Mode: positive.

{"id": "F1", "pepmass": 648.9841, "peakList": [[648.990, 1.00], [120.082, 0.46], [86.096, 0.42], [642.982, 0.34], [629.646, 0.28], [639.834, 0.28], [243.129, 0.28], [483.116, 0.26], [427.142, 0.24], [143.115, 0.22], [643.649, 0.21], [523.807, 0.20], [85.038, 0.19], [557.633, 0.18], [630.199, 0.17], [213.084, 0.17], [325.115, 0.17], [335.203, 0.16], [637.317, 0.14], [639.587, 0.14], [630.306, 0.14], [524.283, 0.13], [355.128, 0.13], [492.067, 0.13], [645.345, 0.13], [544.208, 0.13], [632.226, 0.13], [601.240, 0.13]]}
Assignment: Low-mass fragments fit 86.096 C5H12N+, 85.038 C3H5N2O+. Often a marker: 86.096 (leucine or isoleucine immonium); isomers are possible. Eluted at 7.2 min.

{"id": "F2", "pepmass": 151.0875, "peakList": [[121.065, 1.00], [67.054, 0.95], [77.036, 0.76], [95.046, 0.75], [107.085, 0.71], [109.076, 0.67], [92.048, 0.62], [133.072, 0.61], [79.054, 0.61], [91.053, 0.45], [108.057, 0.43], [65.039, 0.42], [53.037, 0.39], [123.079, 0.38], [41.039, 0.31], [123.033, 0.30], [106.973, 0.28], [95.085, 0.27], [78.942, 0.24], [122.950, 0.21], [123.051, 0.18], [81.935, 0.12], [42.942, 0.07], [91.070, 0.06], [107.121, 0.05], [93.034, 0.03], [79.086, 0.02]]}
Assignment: Ion C8H11N2O+, likely [M+H]+ of C8H10N2O; structure open. Eluted at 7.4 min.

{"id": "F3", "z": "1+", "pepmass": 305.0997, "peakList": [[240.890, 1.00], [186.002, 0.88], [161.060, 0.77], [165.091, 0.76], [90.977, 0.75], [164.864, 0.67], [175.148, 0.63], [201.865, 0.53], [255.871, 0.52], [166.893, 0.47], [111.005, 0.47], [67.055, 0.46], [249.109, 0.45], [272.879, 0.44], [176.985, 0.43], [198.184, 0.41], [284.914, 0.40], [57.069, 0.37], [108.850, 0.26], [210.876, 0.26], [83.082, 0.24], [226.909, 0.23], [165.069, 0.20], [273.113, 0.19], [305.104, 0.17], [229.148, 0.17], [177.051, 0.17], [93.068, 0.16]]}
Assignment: Low-mass fragments fit 67.055 C5H7+, 57.069 C4H9+. Eluted at 7.3 min.

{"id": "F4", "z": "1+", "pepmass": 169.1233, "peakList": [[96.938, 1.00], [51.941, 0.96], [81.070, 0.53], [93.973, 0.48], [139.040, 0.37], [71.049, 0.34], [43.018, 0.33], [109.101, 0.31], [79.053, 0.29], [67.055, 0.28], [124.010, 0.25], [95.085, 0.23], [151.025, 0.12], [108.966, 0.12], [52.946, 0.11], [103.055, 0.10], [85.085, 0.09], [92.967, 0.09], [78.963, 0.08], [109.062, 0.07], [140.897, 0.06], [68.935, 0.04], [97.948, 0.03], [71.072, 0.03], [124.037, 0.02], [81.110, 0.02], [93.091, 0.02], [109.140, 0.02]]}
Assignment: Tentative composition C10H17O2+. Much of the strong signal is not assigned to this ion. Eluted at 7.1 min.

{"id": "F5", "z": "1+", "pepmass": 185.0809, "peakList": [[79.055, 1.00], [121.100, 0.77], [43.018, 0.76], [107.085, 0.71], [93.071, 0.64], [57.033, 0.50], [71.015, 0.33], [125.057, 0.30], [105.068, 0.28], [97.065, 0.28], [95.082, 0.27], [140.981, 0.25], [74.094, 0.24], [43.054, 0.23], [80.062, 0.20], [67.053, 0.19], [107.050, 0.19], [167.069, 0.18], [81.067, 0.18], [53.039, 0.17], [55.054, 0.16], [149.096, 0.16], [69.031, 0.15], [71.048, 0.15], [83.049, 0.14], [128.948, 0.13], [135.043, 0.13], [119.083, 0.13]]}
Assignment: Ion C9H13O4+, likely [M+H]+ of C9H12O4; structure open. Eluted at 7.2 min.
Assigned peaks: 43.018 = C2H3O+ loss of C7H10O3; 43.054 = C3H7+ loss of C6H6O4; 53.039 = C4H5+ loss of C5H8O4; 55.054 = C4H7+ loss of C5H6O4; 57.033 = C3H5O+ loss of C6H8O3; 71.048 = C4H7O+ loss of C5H6O3; 79.055 = C6H7+ loss of C3H6O4; 83.049 = C5H7O+ loss of C4H6O3; 93.071 = C7H9+ loss of C2H4O4; 97.065 = C6H9O+ loss of C3H4O3; 107.050 = C7H7O+ loss of C2H6O3; 107.085 = C8H11+ loss of CH2O4; 135.043 = C8H7O2+ loss of CH6O2; 167.069 = C9H11O3+ loss of H2O

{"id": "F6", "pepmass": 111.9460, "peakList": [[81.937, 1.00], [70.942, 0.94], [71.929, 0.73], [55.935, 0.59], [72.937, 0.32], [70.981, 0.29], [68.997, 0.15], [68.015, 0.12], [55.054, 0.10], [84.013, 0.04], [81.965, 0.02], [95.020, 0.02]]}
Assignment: Likely inorganic or metal-containing ion. Eluted at 7.1 min.

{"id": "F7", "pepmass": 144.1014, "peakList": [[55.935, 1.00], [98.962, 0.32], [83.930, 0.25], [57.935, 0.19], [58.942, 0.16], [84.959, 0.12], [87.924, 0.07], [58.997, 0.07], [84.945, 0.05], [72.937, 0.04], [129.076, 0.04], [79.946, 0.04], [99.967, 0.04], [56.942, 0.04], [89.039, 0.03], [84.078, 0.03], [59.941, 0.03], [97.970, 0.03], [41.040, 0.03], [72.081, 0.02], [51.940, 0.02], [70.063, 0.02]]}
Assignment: Tentative composition C7H14NO2+. This spectrum alone may not be enough to confirm it. Much of the strong signal is not assigned to this ion. Eluted at 7.2 min.

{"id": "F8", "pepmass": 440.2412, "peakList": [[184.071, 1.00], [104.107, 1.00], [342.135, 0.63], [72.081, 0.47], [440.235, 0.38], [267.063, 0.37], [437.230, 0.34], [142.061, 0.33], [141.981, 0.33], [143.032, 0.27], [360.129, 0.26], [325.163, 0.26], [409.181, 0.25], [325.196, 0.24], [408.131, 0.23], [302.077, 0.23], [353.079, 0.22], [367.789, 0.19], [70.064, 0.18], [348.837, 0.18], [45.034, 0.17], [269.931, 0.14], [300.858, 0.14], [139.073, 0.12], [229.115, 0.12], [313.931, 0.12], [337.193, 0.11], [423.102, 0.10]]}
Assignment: Low-mass fragments fit 104.107 C5H14NO+, 72.081 C4H10N+, 45.034 C2H5O+. Often a marker: 104.107 (choline); isomers are possible. Eluted at 7.5 min.

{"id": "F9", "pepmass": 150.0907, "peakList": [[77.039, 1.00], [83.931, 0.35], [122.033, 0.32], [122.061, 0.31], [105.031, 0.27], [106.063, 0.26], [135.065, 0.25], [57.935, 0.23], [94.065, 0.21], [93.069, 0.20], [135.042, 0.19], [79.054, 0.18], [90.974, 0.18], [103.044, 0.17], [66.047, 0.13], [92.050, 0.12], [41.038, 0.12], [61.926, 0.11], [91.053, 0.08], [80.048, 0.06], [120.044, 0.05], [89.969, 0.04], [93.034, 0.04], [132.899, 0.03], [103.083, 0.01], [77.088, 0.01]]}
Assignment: Ion C9H12NO+, likely [M+H]+ of C9H11NO; structure open. Eluted at 7.4 min.

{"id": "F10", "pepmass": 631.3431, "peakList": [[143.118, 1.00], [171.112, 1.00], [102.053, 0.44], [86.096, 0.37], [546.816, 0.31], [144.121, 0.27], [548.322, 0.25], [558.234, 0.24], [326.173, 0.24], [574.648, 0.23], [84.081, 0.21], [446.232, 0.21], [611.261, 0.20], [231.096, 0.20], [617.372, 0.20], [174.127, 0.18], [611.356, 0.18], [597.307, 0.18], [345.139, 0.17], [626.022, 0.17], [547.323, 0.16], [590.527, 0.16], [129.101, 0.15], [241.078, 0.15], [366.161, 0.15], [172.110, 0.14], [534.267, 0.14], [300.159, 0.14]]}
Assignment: Low-mass fragments fit 86.096 C5H12N+, 84.081 C5H10N+. Often a marker: 86.096 (leucine or isoleucine immonium), 84.081 (lysine or pipecolate immonium); isomers are possible. Eluted at 7.3 min.

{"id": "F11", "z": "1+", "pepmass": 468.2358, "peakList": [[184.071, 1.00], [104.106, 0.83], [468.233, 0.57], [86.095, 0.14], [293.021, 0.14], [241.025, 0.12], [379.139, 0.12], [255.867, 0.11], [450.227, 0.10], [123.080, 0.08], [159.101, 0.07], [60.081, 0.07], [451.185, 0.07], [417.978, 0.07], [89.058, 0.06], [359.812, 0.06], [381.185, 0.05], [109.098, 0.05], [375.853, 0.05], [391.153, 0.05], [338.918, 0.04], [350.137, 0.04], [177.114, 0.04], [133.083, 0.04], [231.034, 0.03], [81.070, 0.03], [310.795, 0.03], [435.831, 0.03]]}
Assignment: Tentative composition C20H39NO9P+. Eluted at 7.6 min.

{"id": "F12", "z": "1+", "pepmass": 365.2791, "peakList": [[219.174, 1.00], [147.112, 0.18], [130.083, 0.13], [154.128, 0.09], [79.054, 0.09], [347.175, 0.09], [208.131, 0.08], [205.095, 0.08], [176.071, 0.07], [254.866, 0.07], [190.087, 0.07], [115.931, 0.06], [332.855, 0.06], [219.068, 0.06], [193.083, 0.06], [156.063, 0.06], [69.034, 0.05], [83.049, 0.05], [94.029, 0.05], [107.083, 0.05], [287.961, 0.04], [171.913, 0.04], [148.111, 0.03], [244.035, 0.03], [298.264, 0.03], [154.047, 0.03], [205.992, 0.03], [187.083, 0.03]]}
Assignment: Tentative formulas, best first: C21H37N2O3+ 0.24. Low-mass fragments fit 147.112 C6H15N2O2+, 79.054 C6H7+, 69.034 C4H5O+. Eluted at 7.3 min.

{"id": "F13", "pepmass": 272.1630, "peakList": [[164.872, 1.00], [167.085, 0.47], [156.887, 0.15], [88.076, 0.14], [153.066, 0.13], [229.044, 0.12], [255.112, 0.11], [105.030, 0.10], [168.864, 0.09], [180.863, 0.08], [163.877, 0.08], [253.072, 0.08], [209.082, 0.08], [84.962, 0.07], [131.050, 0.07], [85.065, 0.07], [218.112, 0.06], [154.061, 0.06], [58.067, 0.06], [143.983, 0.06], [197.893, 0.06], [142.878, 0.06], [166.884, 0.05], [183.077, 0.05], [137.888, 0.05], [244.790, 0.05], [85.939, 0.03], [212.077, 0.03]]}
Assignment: Low-mass fragments fit 88.076 C4H10NO+, 85.065 C5H9O+. Eluted at 7.1 min.

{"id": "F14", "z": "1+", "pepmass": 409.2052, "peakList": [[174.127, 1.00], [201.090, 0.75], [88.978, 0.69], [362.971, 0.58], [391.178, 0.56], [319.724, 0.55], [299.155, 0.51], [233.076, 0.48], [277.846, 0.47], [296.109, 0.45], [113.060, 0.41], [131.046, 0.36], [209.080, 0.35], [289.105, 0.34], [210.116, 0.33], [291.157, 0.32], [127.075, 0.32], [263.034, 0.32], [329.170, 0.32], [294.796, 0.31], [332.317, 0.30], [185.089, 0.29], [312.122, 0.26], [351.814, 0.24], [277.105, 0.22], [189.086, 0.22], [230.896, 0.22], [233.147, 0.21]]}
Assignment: Low-mass fragments fit 174.127 C12H16N+, 113.060 C6H9O2+. Eluted at 7.5 min.

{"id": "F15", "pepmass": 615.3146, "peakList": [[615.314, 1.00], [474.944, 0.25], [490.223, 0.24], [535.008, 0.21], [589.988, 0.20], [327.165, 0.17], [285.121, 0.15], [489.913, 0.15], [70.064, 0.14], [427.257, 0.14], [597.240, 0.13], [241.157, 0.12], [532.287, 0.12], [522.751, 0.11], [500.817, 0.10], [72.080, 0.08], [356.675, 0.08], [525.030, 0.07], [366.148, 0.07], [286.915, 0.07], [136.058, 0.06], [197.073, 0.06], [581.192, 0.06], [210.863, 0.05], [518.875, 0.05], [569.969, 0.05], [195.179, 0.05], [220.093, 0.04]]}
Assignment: Low-mass fragments fit 72.080 C4H10N+, 70.064 C4H8N+. Often a marker: 70.064 (proline immonium); isomers are possible. Eluted at 7.4 min.

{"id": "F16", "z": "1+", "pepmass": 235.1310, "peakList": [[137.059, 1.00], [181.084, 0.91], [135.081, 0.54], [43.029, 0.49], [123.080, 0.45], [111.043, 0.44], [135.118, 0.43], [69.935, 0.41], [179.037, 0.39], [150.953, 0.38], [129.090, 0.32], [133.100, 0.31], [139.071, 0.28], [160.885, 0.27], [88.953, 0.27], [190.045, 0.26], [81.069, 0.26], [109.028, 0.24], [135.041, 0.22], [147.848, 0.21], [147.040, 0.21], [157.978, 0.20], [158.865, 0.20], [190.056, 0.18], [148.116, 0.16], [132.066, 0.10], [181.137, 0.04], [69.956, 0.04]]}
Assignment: Low-mass fragments fit 132.066 C5H10NO3+. Eluted at 7.2 min.

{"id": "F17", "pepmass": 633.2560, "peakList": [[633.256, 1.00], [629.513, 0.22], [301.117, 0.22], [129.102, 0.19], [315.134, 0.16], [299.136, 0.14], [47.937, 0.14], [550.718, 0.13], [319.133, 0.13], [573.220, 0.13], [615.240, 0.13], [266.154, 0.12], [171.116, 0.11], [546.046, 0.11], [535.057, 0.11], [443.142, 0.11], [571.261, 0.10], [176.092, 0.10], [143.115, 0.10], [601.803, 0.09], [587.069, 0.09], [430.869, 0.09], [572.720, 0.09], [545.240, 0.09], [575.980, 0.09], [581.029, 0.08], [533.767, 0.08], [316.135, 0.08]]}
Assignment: Tentative composition C33H37N4O9+. This spectrum alone may not be enough to confirm it. Eluted at 7.3 min.

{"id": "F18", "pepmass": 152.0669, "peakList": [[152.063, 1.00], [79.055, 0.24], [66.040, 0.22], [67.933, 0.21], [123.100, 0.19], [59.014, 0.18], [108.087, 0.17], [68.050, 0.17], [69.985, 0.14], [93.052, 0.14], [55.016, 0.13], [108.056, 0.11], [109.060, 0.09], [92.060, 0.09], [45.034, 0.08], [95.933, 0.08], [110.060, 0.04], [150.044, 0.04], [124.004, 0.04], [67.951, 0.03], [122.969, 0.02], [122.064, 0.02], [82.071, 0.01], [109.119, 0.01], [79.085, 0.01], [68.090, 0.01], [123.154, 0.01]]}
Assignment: Neutral losses: HNCO to 109.060. Low-mass fragments fit 79.055 C6H7+, 45.034 C2H5O+. Eluted at 7.4 min.

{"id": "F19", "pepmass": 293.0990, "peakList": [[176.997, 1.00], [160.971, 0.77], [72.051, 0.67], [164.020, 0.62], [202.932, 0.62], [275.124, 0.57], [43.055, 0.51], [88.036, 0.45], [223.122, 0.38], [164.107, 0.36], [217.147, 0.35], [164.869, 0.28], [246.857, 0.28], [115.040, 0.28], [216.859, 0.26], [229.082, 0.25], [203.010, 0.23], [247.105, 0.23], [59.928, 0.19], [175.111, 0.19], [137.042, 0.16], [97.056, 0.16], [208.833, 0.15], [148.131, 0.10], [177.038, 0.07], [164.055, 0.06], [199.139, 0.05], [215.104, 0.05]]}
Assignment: Neutral losses: CH2O2 + H2O to 229.082. Low-mass fragments fit 43.055 C3H7+. Eluted at 7.3 min.

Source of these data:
Organism: Homo sapiens
Instrument: 6545 Q-TOF LC/MS
Method: reversed-phase LC
Dose: 5 uL injection
Dataset: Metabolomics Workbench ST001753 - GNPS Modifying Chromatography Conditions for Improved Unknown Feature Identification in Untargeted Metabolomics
